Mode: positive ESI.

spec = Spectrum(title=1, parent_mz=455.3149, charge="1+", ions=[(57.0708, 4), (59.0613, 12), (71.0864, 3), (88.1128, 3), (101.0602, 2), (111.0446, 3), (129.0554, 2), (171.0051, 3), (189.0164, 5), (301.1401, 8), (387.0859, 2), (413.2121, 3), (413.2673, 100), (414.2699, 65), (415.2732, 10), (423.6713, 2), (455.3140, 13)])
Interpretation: Best ion formula, uncertain: C27H44NaO4+. Observed at 486 s.
Structure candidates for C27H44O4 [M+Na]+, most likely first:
  1-O-hexadecyl 2-O-propan-2-yl benzene-1,2-dicarboxylate, CCCCCCCCCCCCCCCCOC(=O)c1ccccc1C(=O)OC(C)C: 0.29
  none of these: 0.71
Fragment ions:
  189.0164: C8H6NaO4+
  413.2673: C24H38NaO4+
  455.3140: precursor

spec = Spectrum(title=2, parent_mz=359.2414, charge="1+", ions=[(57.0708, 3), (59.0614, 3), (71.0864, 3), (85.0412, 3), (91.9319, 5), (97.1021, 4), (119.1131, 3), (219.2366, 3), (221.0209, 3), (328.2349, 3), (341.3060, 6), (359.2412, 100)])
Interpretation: The ion is C17H36NaO6+. This ion alone may not settle the call. Observed at 493 s.

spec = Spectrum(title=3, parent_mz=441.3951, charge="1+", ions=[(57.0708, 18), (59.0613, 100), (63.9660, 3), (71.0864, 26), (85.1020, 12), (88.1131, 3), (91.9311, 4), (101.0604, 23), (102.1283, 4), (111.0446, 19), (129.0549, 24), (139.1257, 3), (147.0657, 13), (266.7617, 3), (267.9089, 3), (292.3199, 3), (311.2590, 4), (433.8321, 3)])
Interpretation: Likely formula C27H52O4 ([M+H]+, ion C27H53O4+). Class: Fatty Acyls. Observed at 483 s.
Structure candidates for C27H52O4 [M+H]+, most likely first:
  CCCCCCCCCCCCCOC(=O)CCCCC(=O)OCCCCCCCC (in silico): 0.14
  none of these: 0.86
Fragment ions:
  57.0708: C4H9+
  71.0864: C5H11+
  85.1020: C6H13+
  101.0604: C5H9O2+
  111.0446: C6H7O2+
  129.0549: C6H9O3+
  147.0657: C6H11O4+
  311.2590: C19H35O3+

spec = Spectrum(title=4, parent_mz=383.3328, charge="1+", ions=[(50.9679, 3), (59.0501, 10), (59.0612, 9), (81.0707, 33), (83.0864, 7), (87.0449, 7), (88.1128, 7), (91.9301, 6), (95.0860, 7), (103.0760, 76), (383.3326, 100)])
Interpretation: Best ion formula, uncertain: C27H43O+. The call may need more than this one scan. Observed at 481 s.

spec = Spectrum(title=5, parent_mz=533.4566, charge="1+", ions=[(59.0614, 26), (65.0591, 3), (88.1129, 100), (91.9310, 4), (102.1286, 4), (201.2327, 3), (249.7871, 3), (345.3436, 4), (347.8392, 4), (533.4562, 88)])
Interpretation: The ion is C32H62NaO4+. This ion alone may not settle the call. Much of the strong signal is not assigned to this ion. Observed at 481 s.

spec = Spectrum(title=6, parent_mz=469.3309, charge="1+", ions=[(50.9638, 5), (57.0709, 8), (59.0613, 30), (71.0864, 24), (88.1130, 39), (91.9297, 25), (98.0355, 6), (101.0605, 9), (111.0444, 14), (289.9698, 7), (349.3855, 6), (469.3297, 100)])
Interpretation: Best ion formula, uncertain: C28H46NaO4+. This ion alone may not settle the call. Observed at 493 s.

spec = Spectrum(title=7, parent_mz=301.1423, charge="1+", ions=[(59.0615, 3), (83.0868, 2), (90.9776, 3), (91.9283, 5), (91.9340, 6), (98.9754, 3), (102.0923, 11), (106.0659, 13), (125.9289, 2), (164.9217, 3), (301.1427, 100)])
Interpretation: Small ions: 106.0659 C7H8N+, 83.0868 C6H11+, 59.0615 C2H7N2+. Observed at 504 s.

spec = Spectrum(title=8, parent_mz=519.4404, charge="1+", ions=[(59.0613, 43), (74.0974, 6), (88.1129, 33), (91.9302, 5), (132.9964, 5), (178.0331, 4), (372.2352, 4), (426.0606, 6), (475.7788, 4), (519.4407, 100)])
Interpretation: The ion is C31H60NaO4+. This ion alone may not settle the call. Observed at 482 s.

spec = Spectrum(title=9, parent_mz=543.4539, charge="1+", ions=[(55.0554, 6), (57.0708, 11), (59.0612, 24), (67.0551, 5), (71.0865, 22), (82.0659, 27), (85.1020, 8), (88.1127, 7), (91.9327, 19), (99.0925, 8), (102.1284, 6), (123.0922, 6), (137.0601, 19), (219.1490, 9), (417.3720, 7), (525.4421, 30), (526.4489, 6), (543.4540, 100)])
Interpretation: Formula candidates: C34H59N2O3+ 0.68. Top candidate: [M+H]+ of C34H58N2O3. Under C34H59N2O3+: fragment formulas: 525.4421 C34H57N2O2+, 417.3720 C28H49O2+, 219.1490 C13H19N2O+, 137.0601 C8H9O2+, 123.0922 C7H11N2+, 102.1284 C6H16N+, 99.0925 C5H11N2+, 88.1127 C5H14N+, 85.1020 C6H13+, 82.0659 C5H8N+, 71.0865 C5H11+, 67.0551 C5H7+, 59.0612 C2H7N2+, 57.0708 C4H9+, 55.0554 C4H7+. Observed at 483 s.

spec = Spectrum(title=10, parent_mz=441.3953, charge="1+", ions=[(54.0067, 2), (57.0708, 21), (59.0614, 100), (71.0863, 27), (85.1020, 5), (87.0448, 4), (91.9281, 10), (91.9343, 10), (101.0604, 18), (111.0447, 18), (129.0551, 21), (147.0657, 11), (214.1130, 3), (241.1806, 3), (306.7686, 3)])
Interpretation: Likely formula C27H52O4 ([M+H]+, ion C27H53O4+). Class: Fatty Acyls. Observed at 502 s.
Structure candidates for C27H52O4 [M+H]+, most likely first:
  CCCCCCCCCCCCCOC(=O)CCCCC(=O)OCCCCCCCC (in silico): 0.14
  none of these: 0.86
Fragment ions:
  57.0708: C4H9+
  71.0863: C5H11+
  85.1020: C6H13+
  87.0448: C4H7O2+
  101.0604: C5H9O2+
  111.0447: C6H7O2+
  129.0551: C6H9O3+
  147.0657: C6H11O4+

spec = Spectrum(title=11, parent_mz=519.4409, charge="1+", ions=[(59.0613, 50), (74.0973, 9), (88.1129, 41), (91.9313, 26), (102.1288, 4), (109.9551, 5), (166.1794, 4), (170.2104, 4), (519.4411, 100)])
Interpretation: The ion is C31H60NaO4+. This ion alone may not settle the call. Much of the strong signal is not assigned to this ion. Observed at 500 s.

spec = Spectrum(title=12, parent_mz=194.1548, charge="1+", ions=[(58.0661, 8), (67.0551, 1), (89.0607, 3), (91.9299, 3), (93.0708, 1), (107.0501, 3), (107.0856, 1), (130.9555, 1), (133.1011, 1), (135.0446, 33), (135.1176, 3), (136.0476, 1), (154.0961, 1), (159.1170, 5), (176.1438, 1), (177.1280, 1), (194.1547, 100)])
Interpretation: Likely formula C12H19NO ([M+H]+, ion C12H20NO+). Observed at 494 s.

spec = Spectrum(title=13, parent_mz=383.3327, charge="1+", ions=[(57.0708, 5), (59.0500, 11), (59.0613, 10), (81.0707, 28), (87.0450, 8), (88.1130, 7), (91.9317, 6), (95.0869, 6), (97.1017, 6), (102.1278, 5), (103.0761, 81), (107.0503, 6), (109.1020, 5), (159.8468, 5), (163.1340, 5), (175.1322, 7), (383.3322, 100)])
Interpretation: The ion is C27H43O+. This scan alone may not settle the call. Observed at 495 s.

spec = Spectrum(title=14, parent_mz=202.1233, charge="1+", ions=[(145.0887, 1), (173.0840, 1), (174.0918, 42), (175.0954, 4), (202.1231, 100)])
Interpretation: Tentatively 6-ethoxy-2,4-dimethylquinoline, CCOc1ccc2nc(C)cc(C)c2c1 (C13H15NO, [M+H]+). Class: Quinolines and derivatives. Observed at 496 s.
Structure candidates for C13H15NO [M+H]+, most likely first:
  6-ethoxy-2,4-dimethylquinoline, CCOc1ccc2nc(C)cc(C)c2c1: 0.67
  none of these: 0.33
Fragment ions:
  174.0918: C11H12NO+
  202.1231: precursor

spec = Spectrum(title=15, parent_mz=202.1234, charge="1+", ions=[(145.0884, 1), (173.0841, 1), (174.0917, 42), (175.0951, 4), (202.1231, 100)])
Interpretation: Tentatively 6-ethoxy-2,4-dimethylquinoline, CCOc1ccc2nc(C)cc(C)c2c1 (C13H15NO, [M+H]+). Observed at 488 s.
Structure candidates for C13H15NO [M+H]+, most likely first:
  6-ethoxy-2,4-dimethylquinoline, CCOc1ccc2nc(C)cc(C)c2c1: 0.66
  none of these: 0.34
Fragment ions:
  174.0917: C11H12NO+
  202.1231: precursor

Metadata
Source: Homo sapiens
MS platform: Q-Exactive
Preparation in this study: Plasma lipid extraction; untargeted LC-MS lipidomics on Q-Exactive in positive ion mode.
Material: plasma
Clinical group: normal control
Method: positive mode LC-MS, Q-Exactive
Title: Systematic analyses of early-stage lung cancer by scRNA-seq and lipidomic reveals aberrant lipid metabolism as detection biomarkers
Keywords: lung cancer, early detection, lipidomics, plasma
